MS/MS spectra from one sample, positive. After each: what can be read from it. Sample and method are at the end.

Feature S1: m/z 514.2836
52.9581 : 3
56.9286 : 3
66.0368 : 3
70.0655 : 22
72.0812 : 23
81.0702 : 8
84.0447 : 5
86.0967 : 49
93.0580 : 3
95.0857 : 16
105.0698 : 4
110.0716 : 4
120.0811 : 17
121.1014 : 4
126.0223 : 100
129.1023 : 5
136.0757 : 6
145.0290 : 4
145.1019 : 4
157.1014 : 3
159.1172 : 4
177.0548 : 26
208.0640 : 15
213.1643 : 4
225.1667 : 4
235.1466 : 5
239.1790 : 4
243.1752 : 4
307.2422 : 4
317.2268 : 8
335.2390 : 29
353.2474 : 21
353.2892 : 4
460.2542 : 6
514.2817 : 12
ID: C26H44NO7S+; most likely C26H43NO7S as [M+H]+. No structure assigned. Likely class: Steroids and steroid derivatives. Elutes at 240 s.
Candidates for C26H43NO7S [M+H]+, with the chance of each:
- 7-oxo-taurodeoxycholate, CC(CCC(=O)NCCS(=O)(=O)O)C1CCC2C3C(=O)CC4CC(O)CCC4(C)C3CC(O)C12C: 0.18
- CC(CCC(=O)NCCS(=O)(=O)O)C1CCC2C3C(=O)C(O)C4CC(O)CCC4(C)C3CCC12C (in silico): 0.04
- CC(CCC(=O)NCCS(=O)(=O)O)C1CC(O)C2=C3CCC4CC(O)CCC4(C)C3CC(O)C21C (in silico): 0.03
- none of these: 0.75
Assigned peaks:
- 70.0655 = C4H8N+
- 72.0812 = C4H10N+
- 81.0702 = C6H9+
- 84.0447 = C4H6NO+
- 86.0967 = C5H12N+
- 95.0857 = C7H11+
- 120.0811 = C8H10N+
- 121.1014 = C9H13+
- 126.0223 = C2H8NO3S+
- 136.0757 = C8H10NO+
- 145.1019 = C11H13+
- 159.1172 = C12H15+
- 177.0548 = C10H9O3+
- 208.0640 = C7H14NO4S+
- 213.1643 = C16H21+
- 239.1790 = C18H23+
- 307.2422 = C23H31+
- 317.2268 = C24H29+
- 335.2390 = C24H31O+
- 353.2474 = C24H33O2+
- 460.2542 = C26H38NO4S+
- 514.2817 = C26H44NO7S+ (precursor)

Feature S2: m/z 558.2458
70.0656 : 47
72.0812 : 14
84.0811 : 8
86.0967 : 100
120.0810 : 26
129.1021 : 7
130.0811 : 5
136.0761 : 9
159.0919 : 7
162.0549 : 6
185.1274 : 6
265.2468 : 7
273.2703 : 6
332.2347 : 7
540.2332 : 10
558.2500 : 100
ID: Candidate ion formulas, none certain: C28H35F2N5O3P+ (score 0.11, explains 96%). By mass alone: 159.0919 C10H11N2+, 136.0761 C8H10NO+, 120.0810 C8H10N+, 86.0967 C5H12N+, 84.0811 C5H10N+, 72.0812 C4H10N+, 70.0656 C4H8N+. Possible markers: 120.0810 (phenylalanine immonium), 86.0967 (leucine or isoleucine immonium), 70.0656 (proline immonium). Elutes at 240 s.

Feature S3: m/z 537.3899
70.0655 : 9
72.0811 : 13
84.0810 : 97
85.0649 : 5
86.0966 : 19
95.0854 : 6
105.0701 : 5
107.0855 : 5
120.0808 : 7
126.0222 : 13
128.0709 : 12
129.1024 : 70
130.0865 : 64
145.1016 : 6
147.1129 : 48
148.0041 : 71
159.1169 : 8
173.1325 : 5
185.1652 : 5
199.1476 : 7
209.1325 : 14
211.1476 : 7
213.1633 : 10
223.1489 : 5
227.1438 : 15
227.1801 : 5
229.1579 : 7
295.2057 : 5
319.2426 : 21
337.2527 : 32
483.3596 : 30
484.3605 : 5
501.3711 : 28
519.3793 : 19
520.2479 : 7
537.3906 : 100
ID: Likely Lys-CA, CC(CCC(=O)NC(CCCCN)C(=O)O)C1CCC2C3C(O)CC4CC(O)CCC4(C)C3CC(O)C12C or a close isomer (C30H52N2O6, [M+H]+). Likely class: Steroids and steroid derivatives. Elutes at 241 s.
Candidates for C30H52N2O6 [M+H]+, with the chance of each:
- Lys-CA, CC(CCC(=O)NC(CCCCN)C(=O)O)C1CCC2C3C(O)CC4CC(O)CCC4(C)C3CC(O)C12C: 0.31
- none of these: 0.69
Assigned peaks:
- 70.0655 = C4H8N+
- 72.0811 = C4H10N+
- 84.0810 = C5H10N+
- 85.0649 = C5H9O+
- 86.0966 = C5H12N+
- 95.0854 = C7H11+
- 105.0701 = C8H9+
- 107.0855 = C8H11+
- 120.0808 = C8H10N+
- 128.0709 = C6H10NO2+
- 130.0865 = C6H12NO2+
- 145.1016 = C11H13+
- 147.1129 = C6H15N2O2+
- 159.1169 = C12H15+
- 173.1325 = C13H17+
- 185.1652 = C10H21N2O+
- 199.1476 = C15H19+
- 209.1325 = C16H17+
- 211.1476 = C16H19+
- 213.1633 = C16H21+
- 223.1489 = C17H19+
- 227.1438 = C16H19O+
- 227.1801 = C17H23+
- 295.2057 = C21H27O+
- 483.3596 = C30H47N2O3+
- 501.3711 = C30H49N2O4+
- 519.3793 = C30H51N2O5+
- 537.3906 = C30H53N2O6+ (precursor)

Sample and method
Organism: Mus musculus
MS platform: Q Exactive
Method: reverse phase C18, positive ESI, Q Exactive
Material: ileum
Extract: methanol-water (1:1)
Data set: ABX 3D Mouse Plates 1-16
Accession: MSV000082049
